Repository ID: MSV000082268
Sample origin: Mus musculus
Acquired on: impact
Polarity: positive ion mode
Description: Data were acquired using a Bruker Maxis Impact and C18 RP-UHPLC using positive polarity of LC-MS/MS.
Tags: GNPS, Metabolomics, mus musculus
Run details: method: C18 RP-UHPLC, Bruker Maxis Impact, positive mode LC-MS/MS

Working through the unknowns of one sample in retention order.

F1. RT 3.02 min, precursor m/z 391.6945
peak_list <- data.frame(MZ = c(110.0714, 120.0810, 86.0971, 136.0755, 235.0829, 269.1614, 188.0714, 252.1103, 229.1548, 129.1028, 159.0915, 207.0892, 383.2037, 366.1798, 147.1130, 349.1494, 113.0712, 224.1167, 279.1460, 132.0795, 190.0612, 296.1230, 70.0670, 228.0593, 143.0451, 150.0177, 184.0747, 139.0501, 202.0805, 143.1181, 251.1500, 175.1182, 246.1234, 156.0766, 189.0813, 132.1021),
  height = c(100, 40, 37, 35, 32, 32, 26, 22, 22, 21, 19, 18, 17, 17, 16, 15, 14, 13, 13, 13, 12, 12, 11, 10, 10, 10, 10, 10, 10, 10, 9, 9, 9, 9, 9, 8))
Fragments with one fitting formula: 159.0915 C10H11N2+, 156.0766 C6H10N3O2+, 147.1130 C6H15N2O2+, 143.1181 C7H15N2O+, 143.0451 C5H7N2O3+, 139.0501 C6H7N2O2+, 132.1021 C6H14NO2+, 113.0712 C5H9N2O+, 110.0714 C5H8N3+, 86.0971 C5H12N+. Often a marker: 159.0915 (tryptophan immonium), 110.0714 (histidine immonium); isomers are possible. Formula: undetermined. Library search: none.

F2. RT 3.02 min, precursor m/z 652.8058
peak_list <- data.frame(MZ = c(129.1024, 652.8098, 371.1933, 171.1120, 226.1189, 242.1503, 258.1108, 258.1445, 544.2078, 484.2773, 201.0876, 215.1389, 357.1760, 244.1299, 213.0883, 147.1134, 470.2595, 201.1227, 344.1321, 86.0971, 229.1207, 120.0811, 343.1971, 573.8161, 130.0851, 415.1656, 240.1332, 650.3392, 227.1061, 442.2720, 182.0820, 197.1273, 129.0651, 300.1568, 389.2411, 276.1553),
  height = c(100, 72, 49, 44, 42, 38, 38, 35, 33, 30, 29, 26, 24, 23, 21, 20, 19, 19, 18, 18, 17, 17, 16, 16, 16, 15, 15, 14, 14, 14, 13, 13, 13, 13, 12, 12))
Fragments with one fitting formula: 147.1134 C6H15N2O2+, 86.0971 C5H12N+. Often a marker: 86.0971 (leucine or isoleucine immonium); isomers are possible. Formula: undetermined. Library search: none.

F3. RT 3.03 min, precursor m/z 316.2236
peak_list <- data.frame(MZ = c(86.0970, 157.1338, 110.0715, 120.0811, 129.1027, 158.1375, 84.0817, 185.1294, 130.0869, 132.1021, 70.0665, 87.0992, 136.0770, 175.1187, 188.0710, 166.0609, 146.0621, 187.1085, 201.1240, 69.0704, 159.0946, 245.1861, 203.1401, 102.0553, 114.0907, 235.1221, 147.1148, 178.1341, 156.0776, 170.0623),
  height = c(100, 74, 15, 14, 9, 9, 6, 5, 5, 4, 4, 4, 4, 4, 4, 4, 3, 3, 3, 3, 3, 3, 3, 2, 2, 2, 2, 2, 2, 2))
Likely formula C15H29N3O4 ([M+H]+, ion C15H30N3O4+). Estimated probability 0.70.
Assigned peaks: m/z 84.0817 C5H10N+; m/z 86.0970 C5H12N+; m/z 110.0715 C5H8N3+; m/z 130.0869 C6H12NO2+; m/z 132.1021 C6H14NO2+; m/z 157.1338 C8H17N2O+; m/z 185.1294 C9H17N2O2+

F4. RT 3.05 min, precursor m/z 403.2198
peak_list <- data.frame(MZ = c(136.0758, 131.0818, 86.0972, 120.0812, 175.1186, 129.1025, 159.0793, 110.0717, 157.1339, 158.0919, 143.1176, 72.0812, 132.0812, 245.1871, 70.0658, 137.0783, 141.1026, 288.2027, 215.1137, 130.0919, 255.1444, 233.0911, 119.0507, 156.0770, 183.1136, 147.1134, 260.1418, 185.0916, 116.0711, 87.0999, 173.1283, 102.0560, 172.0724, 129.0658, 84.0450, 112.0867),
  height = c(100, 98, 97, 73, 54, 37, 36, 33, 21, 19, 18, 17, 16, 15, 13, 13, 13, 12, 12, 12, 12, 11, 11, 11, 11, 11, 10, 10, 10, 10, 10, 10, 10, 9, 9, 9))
Fragments with one fitting formula: 158.0919 C6H12N3O2+, 157.1339 C8H17N2O+, 156.0770 C6H10N3O2+, 147.1134 C6H15N2O2+, 141.1026 C7H13N2O+, 132.0812 C9H10N+, 131.0818 C5H11N2O2+, 129.0658 C5H9N2O2+, 116.0711 C5H10NO2+, 112.0867 C5H10N3+, 86.0972 C5H12N+, 84.0450 C4H6NO+, 72.0812 C4H10N+, 70.0658 C4H8N+. Often a marker: 86.0972 (leucine or isoleucine immonium); isomers are possible. Tentative formulas, best first: C17H31N4O7+ 0.21. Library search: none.

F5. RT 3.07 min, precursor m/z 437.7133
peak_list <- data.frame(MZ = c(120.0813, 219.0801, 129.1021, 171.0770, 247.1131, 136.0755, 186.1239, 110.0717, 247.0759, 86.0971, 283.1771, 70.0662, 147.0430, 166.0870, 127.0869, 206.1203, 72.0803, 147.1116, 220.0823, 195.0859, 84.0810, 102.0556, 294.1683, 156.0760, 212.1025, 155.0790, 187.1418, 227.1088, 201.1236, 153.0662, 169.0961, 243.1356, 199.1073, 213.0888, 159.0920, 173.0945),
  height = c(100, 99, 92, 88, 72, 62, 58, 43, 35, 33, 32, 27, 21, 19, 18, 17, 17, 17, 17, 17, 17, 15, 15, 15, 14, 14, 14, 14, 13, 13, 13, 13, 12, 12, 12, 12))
Fragments with one fitting formula: 171.0770 C7H11N2O3+, 166.0870 C9H12NO2+, 159.0920 C10H11N2+, 153.0662 C7H9N2O2+, 127.0869 C6H11N2O+, 102.0556 C4H8NO2+, 86.0971 C5H12N+, 84.0810 C5H10N+, 72.0803 C4H10N+. Often a marker: 86.0971 (leucine or isoleucine immonium), 84.0810 (lysine or pipecolate immonium); isomers are possible. Formula: undetermined. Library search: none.

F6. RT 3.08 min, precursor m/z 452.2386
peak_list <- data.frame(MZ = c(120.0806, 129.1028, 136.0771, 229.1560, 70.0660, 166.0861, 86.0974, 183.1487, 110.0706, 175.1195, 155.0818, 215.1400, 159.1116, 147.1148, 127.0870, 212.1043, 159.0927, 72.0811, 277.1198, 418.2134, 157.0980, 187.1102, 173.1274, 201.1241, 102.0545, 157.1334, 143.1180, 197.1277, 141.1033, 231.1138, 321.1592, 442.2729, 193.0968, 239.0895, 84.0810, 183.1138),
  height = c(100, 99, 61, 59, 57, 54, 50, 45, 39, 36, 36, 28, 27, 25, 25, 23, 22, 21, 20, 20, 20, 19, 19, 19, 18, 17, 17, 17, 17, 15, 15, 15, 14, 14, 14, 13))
Ion formula probably C20H35N3NaO7+. Another ion of the same compound would help confirm this. Estimated probability 0.63.
Assigned peaks: m/z 70.0660 C4H8N+; m/z 72.0811 C4H10N+; m/z 84.0810 C5H10N+; m/z 86.0974 C5H12N+; m/z 102.0545 C4H8NO2+; m/z 127.0870 C6H11N2O+; m/z 141.1033 C7H13N2O+; m/z 143.1180 C7H15N2O+; m/z 155.0818 C7H11N2O2+; m/z 157.0980 C7H13N2O2+; m/z 157.1334 C8H17N2O+; m/z 159.0927 C10H11N2+; m/z 166.0861 C9H12NO2+; m/z 183.1487 C10H19N2O+; m/z 187.1102 C11H16NaO+; m/z 193.0968 C10H13N2O2+; m/z 201.1241 C9H17N2O3+; m/z 239.0895 C10H16NaO5+

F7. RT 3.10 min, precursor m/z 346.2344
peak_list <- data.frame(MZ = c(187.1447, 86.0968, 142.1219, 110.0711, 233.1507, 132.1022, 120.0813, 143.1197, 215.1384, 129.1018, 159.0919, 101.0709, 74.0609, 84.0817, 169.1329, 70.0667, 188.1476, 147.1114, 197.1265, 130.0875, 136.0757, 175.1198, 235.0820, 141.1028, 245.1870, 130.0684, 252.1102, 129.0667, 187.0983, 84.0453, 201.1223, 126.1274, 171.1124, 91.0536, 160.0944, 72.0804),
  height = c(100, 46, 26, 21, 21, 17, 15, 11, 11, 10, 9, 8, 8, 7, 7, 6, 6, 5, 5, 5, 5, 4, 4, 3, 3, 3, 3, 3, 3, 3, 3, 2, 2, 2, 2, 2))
[M+H]+ of C16H31N3O5; a weak lead is Thr-Leu-Ile, CCC(C)C(NC(=O)C(CC(C)C)NC(=O)C(N)C(C)O)C(=O)O or something close to it. A better scan would help confirm this. Estimated probability 0.51.
Assigned peaks: m/z 74.0609 C3H8NO+; m/z 84.0817 C5H10N+; m/z 86.0968 C5H12N+; m/z 101.0709 C4H9N2O+; m/z 110.0711 C5H8N3+; m/z 132.1022 C6H14NO2+; m/z 142.1219 C8H16NO+; m/z 159.0919 C10H11N2+; m/z 169.1329 C9H17N2O+; m/z 187.1447 C9H19N2O2+; m/z 215.1384 C10H19N2O3+; m/z 233.1507 C10H21N2O4+

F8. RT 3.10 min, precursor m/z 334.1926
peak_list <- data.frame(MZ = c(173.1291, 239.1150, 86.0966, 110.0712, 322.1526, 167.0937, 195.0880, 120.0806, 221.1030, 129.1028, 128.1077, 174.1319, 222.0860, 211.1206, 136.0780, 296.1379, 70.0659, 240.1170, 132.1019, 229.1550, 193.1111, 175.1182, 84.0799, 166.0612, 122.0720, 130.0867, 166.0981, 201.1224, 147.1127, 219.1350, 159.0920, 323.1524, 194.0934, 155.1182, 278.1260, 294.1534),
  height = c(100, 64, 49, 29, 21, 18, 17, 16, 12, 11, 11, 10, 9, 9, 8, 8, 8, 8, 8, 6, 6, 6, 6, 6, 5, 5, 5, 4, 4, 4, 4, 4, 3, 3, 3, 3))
Fragments with one fitting formula: 128.1077 C7H14NO+, 110.0712 C5H8N3+, 86.0966 C5H12N+, 70.0659 C4H8N+. Often a marker: 110.0712 (histidine immonium), 86.0966 (leucine or isoleucine immonium); isomers are possible. Formula: undetermined. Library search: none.

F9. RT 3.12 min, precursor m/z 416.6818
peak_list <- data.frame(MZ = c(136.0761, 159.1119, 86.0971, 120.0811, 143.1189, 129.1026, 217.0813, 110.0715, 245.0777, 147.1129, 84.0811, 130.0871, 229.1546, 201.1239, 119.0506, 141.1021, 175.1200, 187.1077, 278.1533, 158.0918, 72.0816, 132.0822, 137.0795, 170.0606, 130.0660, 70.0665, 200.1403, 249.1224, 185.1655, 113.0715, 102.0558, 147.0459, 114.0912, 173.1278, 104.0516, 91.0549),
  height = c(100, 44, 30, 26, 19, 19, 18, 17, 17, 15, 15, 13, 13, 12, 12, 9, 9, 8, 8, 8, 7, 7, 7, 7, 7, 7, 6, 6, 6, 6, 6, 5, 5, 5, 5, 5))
Fragments with one fitting formula: 147.1129 C6H15N2O2+, 143.1189 C7H15N2O+, 130.0871 C6H12NO2+, 130.0660 C9H8N+, 113.0715 C5H9N2O+, 110.0715 C5H8N3+, 102.0558 C4H8NO2+, 86.0971 C5H12N+, 84.0811 C5H10N+, 72.0816 C4H10N+. Often a marker: 110.0715 (histidine immonium), 86.0971 (leucine or isoleucine immonium); isomers are possible. Formula: undetermined. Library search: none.

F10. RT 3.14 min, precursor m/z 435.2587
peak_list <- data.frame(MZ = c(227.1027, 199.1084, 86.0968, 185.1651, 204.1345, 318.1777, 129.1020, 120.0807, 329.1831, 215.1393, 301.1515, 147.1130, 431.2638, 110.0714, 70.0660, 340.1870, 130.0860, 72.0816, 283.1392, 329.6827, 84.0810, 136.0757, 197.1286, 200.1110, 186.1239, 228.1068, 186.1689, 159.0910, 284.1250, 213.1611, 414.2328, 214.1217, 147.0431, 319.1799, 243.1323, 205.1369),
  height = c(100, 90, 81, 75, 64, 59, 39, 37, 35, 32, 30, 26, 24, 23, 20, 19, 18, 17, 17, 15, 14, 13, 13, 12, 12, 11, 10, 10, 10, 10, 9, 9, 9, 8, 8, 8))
Fragments with one fitting formula: 147.1130 C6H15N2O2+, 110.0714 C5H8N3+, 86.0968 C5H12N+, 84.0810 C5H10N+, 72.0816 C4H10N+, 70.0660 C4H8N+. Often a marker: 110.0714 (histidine immonium), 86.0968 (leucine or isoleucine immonium), 70.0660 (proline immonium); isomers are possible. Formula: undetermined. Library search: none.

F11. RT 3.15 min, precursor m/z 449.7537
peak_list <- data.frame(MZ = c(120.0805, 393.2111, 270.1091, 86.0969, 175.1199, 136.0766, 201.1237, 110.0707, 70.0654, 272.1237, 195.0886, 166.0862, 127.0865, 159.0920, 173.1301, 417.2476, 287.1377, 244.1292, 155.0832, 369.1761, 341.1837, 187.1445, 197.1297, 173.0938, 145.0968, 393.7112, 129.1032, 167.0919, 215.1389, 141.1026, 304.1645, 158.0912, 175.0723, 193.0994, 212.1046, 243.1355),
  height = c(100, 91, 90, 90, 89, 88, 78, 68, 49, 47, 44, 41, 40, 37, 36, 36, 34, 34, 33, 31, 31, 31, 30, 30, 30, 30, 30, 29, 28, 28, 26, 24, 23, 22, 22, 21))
Fragments with one fitting formula: 159.0920 C10H11N2+, 145.0968 C6H13N2O2+, 141.1026 C7H13N2O+, 110.0707 C5H8N3+, 86.0969 C5H12N+, 70.0654 C4H8N+. Often a marker: 159.0920 (tryptophan immonium), 110.0707 (histidine immonium), 86.0969 (leucine or isoleucine immonium); isomers are possible. Formula: undetermined. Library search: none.

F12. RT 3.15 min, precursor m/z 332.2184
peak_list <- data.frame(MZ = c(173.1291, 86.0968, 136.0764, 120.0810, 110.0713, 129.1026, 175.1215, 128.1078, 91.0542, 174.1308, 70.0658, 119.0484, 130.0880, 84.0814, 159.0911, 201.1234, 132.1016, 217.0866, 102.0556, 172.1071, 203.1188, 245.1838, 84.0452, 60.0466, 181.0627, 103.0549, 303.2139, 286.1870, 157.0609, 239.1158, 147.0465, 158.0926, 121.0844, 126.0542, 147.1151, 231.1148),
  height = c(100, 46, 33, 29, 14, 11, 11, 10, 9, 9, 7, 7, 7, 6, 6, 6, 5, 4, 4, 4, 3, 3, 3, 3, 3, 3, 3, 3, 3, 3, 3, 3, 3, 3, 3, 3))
Ion formula probably C15H30N3O5+. Class: Carboxylic acids and derivatives. A better scan would help confirm this. Estimated probability 0.90.
Chance of each structure for C15H29N3O5 [M+H]+: Ser-Leu-Leu, CC(C)CC(NC(=O)C(CC(C)C)NC(=O)C(N)CO)C(=O)O, p=27%; Ser-Ile-Ile, CCC(C)C(NC(=O)C(NC(=O)C(N)CO)C(C)CC)C(=O)O, p=11%; Ser-Ile-Leu, CCC(C)C(NC(=O)C(N)CO)C(=O)NC(CC(C)C)C(=O)O, p=9%; Ser-Leu-Ile, CCC(C)C(NC(=O)C(CC(C)C)NC(=O)C(N)CO)C(=O)O, p=4%; Leu-Ser-Ile, CCC(C)C(NC(=O)C(CO)NC(=O)C(N)CC(C)C)C(=O)O, p=3%; none of these, p=46%
Assigned peaks: m/z 70.0658 C4H8N+; m/z 84.0814 C5H10N+; m/z 86.0968 C5H12N+; m/z 91.0542 C7H7+; m/z 110.0713 C5H8N3+; m/z 128.1078 C7H14NO+; m/z 132.1016 C6H14NO2+; m/z 159.0911 C10H11N2+; m/z 173.1291 C8H17N2O2+; m/z 201.1234 C9H17N2O3+

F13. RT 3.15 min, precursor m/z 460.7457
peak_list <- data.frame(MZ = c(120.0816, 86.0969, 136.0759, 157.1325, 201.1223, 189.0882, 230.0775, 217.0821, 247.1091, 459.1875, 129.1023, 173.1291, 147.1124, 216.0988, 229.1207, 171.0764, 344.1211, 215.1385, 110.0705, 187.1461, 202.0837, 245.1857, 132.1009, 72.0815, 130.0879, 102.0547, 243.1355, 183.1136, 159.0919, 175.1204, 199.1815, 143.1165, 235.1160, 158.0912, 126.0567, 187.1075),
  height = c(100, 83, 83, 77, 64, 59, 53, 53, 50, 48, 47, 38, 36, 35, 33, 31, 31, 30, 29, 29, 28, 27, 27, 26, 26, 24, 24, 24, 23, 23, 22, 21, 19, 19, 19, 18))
Fragments with one fitting formula: 171.0764 C7H11N2O3+, 159.0919 C10H11N2+, 147.1124 C6H15N2O2+, 102.0547 C4H8NO2+, 86.0969 C5H12N+, 72.0815 C4H10N+. Often a marker: 159.0919 (tryptophan immonium), 86.0969 (leucine or isoleucine immonium); isomers are possible. Formula: undetermined. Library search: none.

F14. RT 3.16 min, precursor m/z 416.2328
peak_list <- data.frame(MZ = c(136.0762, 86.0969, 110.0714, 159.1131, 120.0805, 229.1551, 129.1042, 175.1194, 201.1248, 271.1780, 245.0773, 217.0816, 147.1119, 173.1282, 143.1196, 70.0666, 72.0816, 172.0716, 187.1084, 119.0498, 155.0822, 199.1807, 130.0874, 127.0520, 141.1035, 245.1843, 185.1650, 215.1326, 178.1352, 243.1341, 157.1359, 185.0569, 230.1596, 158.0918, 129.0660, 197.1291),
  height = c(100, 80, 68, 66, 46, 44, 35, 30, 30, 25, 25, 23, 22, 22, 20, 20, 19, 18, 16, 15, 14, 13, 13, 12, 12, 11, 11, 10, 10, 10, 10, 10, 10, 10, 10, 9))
Fragments with one fitting formula: 172.0716 C6H10N3O3+, 159.1131 C7H15N2O2+, 129.0660 C5H9N2O2+, 110.0714 C5H8N3+, 86.0969 C5H12N+, 72.0816 C4H10N+. Often a marker: 110.0714 (histidine immonium), 86.0969 (leucine or isoleucine immonium); isomers are possible. Formula: undetermined. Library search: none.

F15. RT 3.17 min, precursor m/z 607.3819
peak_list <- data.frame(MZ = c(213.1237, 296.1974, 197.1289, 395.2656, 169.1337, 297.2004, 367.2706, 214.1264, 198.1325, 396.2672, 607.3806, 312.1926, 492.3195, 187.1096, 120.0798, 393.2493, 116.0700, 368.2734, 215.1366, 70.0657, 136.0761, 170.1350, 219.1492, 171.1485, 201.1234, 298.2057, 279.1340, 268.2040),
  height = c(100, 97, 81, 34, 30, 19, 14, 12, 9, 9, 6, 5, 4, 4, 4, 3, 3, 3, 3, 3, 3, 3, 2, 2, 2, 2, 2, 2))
[M+H]+ of C30H50N6O7; a weak lead is CC(C)C(NC(=O)C1CCCN1)C(=O)NC(C(=O)NC(C(=O)N1CCCC1C(=O)N1CCCC1C(=O)O)C(C)C)C(C)C or something close to it. Class: Polypeptides. Estimated probability 0.64.
Chance of each structure for C30H50N6O7 [M+H]+: CC(C)C(NC(=O)C1CCCN1)C(=O)NC(C(=O)NC(C(=O)N1CCCC1C(=O)N1CCCC1C(=O)O)C(C)C)C(C)C, p=64%; CC(C)C(N)C(=O)N1CCCC1C(=O)NC(C(=O)NC(C(=O)N1CCCC1C(=O)N1CCCC1C(=O)O)C(C)C)C(C)C (in silico), p=4%; none of these, p=32%
Assigned peaks: m/z 169.1337 C9H17N2O+; m/z 197.1289 C10H17N2O2+; m/z 213.1237 C10H17N2O3+; m/z 296.1974 C15H26N3O3+; m/z 312.1926 C15H26N3O4+; m/z 395.2656 C20H35N4O4+; m/z 607.3806 C30H51N6O7+ (precursor)

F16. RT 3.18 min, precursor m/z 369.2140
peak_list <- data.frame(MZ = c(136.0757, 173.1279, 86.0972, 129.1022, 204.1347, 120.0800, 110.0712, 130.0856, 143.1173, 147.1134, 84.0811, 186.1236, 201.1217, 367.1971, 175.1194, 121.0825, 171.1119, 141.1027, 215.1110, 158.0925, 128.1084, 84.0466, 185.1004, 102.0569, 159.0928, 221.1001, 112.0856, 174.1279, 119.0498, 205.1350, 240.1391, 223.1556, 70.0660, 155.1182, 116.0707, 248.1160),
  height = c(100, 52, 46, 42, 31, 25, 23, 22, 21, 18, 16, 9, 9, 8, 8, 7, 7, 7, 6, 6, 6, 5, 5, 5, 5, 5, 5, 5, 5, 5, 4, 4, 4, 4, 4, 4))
Ion formula probably C17H29N4O5+. Estimated probability 0.69.
Assigned peaks: m/z 70.0660 C4H8N+; m/z 84.0811 C5H10N+; m/z 86.0972 C5H12N+; m/z 110.0712 C5H8N3+; m/z 116.0707 C5H10NO2+; m/z 119.0498 C8H7O+; m/z 130.0856 C6H12NO2+; m/z 141.1027 C7H13N2O+; m/z 143.1173 C7H15N2O+; m/z 147.1134 C6H15N2O2+; m/z 155.1182 C8H15N2O+; m/z 158.0925 C6H12N3O2+; m/z 159.0928 C10H11N2+; m/z 173.1279 C8H17N2O2+; m/z 174.1279 C12H16N+; m/z 175.1194 C6H15N4O2+; m/z 186.1236 C8H16N3O2+; m/z 204.1347 C8H18N3O3+; m/z 223.1556 C11H19N4O+; m/z 240.1391 C16H18NO+
